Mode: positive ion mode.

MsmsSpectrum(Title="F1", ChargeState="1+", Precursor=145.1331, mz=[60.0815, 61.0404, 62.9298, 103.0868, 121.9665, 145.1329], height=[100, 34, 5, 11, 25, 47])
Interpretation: Tentatively 1,3-Dipropan-2-ylurea, CC(C)NC(=O)NC(C)C or a related isomer (C7H16N2O, [M+H]+). Likely class: Organic carbonic acids and derivatives. Elutes at 237 s.
Peaks:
60.0815: C3H10N+ loss of C4H7NO
103.0868: C4H11N2O+ loss of C3H6
145.1329: C7H17N2O+ precursor
Ranked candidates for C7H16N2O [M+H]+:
1,3-Dipropan-2-ylurea, CC(C)NC(=O)NC(C)C (40%)
not listed (60%)

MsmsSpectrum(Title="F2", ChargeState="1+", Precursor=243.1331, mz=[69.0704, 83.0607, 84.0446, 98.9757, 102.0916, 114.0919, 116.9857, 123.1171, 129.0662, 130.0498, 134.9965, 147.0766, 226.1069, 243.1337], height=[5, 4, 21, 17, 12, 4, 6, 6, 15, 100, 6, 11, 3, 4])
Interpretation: Likely formula C11H18N2O4 ([M+H]+, ion C11H19N2O4+). Likely class: Carboxylic acids and derivatives. Elutes at 282 s.
Peaks:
69.0704: C5H9+ loss of C6H10N2O4
83.0607: C4H7N2+ loss of C7H12O4
84.0446: C4H6NO+ loss of C7H13NO3
102.0916: C5H12NO+ loss of C6H7NO3
114.0919: C6H12NO+ loss of C5H7NO3
123.1171: C9H15+ loss of C2H4N2O4
129.0662: C5H9N2O2+ loss of C6H10O2
130.0498: C5H8NO3+ loss of C6H11NO
147.0766: C5H11N2O3+ loss of C6H8O
243.1337: C11H19N2O4+ precursor

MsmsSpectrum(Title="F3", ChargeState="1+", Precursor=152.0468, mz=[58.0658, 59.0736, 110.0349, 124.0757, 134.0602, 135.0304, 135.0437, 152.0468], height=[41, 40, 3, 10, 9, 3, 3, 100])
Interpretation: Candidate ion formulas, none certain: C4H11NO3P+, score 0.17. Small ions: 110.0349 C4H4N3O+, 58.0658 C3H8N+. Elutes at 289 s.

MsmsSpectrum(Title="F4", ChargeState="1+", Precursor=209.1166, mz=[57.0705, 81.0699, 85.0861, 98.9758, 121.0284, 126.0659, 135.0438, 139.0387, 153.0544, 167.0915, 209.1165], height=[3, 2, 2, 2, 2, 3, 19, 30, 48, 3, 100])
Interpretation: Likely formula C12H16O3 ([M+H]+, ion C12H17O3+). Elutes at 292 s.
Peaks:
57.0705: C4H9+ loss of C8H8O3
121.0284: C7H5O2+ loss of C5H12O
135.0438: C8H7O2+ loss of C4H10O
139.0387: C7H7O3+ loss of C5H10
153.0544: C8H9O3+ loss of C4H8
209.1165: C12H17O3+ precursor

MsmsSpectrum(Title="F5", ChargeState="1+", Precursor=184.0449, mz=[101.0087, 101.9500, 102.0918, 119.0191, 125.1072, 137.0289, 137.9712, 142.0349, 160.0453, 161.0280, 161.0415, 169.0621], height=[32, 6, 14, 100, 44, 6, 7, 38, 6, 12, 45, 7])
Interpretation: Losses from the precursor: C2H2O to 142.0349. Elutes at 292 s.

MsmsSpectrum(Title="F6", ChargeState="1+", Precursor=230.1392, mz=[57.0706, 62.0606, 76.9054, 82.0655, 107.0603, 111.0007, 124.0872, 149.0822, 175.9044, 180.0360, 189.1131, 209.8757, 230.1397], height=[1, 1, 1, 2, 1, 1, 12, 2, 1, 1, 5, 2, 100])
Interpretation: The ion is C12H16N5+. Likely class: Diazines. A better scan would help confirm this. Elutes at 295 s.
Peaks:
57.0706: C4H9+ loss of C8H7N5
82.0655: C5H8N+ loss of C7H8N4
107.0603: C6H7N2+ loss of C6H9N3
124.0872: C6H10N3+ loss of C6H6N2
149.0822: C7H9N4+ loss of C5H7N
189.1131: C10H13N4+ loss of C2H3N
230.1397: C12H16N5+ precursor

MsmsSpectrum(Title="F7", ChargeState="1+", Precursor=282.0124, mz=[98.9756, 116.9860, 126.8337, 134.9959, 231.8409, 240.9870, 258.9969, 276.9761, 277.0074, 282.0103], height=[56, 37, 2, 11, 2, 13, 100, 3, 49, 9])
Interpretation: Probably not a sample metabolite as such: calcium adduct ion, CaC6H12NO9+. Elutes at 312 s.

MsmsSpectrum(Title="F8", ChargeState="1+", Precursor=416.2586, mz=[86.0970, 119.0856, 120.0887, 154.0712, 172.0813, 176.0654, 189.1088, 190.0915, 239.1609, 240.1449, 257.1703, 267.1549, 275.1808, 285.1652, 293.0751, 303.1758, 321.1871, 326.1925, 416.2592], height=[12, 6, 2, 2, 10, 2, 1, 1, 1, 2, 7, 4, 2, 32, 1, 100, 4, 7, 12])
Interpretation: Small ions: 119.0856 C9H11+, 86.0970 C5H12N+. Elutes at 342 s.

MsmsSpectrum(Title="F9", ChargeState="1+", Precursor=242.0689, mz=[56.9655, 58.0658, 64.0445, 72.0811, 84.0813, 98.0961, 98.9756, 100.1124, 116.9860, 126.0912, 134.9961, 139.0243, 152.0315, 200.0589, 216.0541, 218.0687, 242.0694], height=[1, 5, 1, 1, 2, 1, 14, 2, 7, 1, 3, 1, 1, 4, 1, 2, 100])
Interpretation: Losses from the precursor: C2H2O to 200.0589. Small ions: 126.0912 C7H12NO+, 100.1124 C6H14N+, 84.0813 C5H10N+, 72.0811 C4H10N+, 58.0658 C3H8N+. Elutes at 350 s.

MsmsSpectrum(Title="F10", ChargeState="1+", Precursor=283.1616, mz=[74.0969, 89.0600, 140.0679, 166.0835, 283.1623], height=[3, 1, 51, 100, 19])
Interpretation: Likely formula C12H24N2O4 ([M+Na]+, ion C12H24N2NaO4+). Another ion of the same compound would help confirm this. Elutes at 364 s.
Peaks:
140.0679: C5H11NNaO2+ loss of C7H13NO2
166.0835: C7H13NNaO2+ loss of C5H11NO2
283.1623: C12H24N2NaO4+ precursor

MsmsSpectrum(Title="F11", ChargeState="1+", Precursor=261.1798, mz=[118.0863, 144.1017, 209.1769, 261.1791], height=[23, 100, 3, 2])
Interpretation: Likely formula C12H24N2O4 ([M+H]+, ion C12H25N2O4+). Elutes at 364 s.
Peaks:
118.0863: C5H12NO2+ loss of C7H13NO2
144.1017: C7H14NO2+ loss of C5H11NO2
261.1791: C12H25N2O4+ precursor

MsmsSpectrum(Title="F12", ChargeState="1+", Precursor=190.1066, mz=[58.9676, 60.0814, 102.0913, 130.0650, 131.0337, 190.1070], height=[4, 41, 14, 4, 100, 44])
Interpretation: Likely formula C8H16NO4 ([M]+, ion C8H16NO4+). Elutes at 379 s.
Peaks:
60.0814: C3H10N+ loss of C5H6O4
102.0913: C5H12NO+ loss of C3H4O3
131.0337: C5H7O4+ loss of C3H9N
190.1070: C8H16NO4+ precursor
Ranked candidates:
C[N+](C)(C)CC(O)CC(=O)C(=O)O as [M]+ (in silico) (14%)
2-formyl-3-hydroxy-4-(trimethylazaniumyl)butanoate, C[N+](C)(C)CC(O)C(C=O)C(=O)[O-] as [M+H]+ (5%)
not listed (81%)

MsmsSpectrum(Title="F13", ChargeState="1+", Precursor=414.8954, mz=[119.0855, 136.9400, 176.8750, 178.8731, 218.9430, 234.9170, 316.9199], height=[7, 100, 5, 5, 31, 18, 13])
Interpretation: Losses from the precursor: H3PO4 to 316.9199. Small ions: 119.0855 C9H11+. Elutes at 398 s.

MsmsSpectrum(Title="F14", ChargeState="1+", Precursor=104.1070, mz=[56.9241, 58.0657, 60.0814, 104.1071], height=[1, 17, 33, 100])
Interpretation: Best ion formula, uncertain: C5H14NO+. Likely class: Organonitrogen compounds. Elutes at 401 s.
Peaks:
58.0657: C3H8N+ loss of C2H6O
60.0814: C3H10N+ loss of C2H4O
104.1071: C5H14NO+ precursor

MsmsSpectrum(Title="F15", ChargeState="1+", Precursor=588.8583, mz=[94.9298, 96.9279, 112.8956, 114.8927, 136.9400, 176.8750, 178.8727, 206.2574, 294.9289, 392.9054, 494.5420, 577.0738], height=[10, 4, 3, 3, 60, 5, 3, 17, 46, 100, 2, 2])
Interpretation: Reads as inorganic or metal-containing ion. Elutes at 402 s.

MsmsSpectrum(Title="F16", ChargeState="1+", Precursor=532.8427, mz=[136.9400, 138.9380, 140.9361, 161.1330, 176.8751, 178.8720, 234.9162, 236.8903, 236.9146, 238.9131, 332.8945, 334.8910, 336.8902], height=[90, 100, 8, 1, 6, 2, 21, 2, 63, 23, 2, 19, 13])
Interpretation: Reads as inorganic or metal-containing ion. Elutes at 405 s.

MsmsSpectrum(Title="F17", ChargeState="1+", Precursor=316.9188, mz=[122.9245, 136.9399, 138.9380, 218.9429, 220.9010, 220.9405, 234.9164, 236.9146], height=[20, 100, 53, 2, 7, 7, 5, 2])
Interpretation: Reads as inorganic or metal-containing ion. Elutes at 408 s.

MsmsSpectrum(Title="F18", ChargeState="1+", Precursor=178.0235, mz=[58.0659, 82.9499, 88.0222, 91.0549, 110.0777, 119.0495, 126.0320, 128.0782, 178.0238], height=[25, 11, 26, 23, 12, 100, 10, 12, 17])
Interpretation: Unassigned. Elutes at 418 s.

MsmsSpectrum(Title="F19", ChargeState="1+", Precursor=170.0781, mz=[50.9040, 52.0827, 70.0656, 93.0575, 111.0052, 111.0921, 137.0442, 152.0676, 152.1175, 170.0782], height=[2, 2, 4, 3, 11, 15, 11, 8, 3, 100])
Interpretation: Losses from the precursor: H2O to 152.0676, C3H9N to 111.0052. Small ions: 70.0656 C4H8N+. Elutes at 432 s.

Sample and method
Source: Homo sapiens
Acquired on: Q-Exactive HF
Time: before training
Treatment: before mindfulness training (control)
Study: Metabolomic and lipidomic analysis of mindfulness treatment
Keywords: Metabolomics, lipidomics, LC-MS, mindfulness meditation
